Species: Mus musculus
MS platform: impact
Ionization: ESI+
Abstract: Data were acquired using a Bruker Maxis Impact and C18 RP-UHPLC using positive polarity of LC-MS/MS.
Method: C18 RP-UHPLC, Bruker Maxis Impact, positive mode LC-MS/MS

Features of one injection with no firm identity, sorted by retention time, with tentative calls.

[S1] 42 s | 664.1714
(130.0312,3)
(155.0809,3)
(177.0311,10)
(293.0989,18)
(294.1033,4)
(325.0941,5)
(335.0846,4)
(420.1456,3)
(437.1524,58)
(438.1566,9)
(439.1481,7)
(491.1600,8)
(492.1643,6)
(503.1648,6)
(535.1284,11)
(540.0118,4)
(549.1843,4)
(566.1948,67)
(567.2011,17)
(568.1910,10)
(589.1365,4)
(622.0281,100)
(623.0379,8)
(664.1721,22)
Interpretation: Losses from the precursor: H3PO4 to 566.1948, C5H7NO3 to 535.1284. No formula scored well. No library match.

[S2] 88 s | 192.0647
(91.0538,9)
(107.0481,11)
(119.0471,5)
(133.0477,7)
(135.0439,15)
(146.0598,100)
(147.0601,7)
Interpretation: Tentatively 5-hydroxyindole-3-acetic acid, O=C(O)Cc1c[nH]c2ccc(O)cc12 (C10H9NO3, [M+H]+).
Assigned peaks: 91.0538: C7H7+ (loss of C3H3NO3); 107.0481: C7H7O+ (loss of C3H3NO2); 135.0439: C8H7O2+ (loss of C2H3NO); 146.0598: C9H8NO+ (loss of CH2O2)
Possible structures for C10H9NO3 [M+H]+ (probability): 5-hydroxyindole-3-acetic acid, O=C(O)Cc1c[nH]c2ccc(O)cc12 0.63; not listed 0.37

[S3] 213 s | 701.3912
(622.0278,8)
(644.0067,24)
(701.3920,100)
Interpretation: Composition C30H62NaO16+; not identified further. This ion alone may not settle the call.
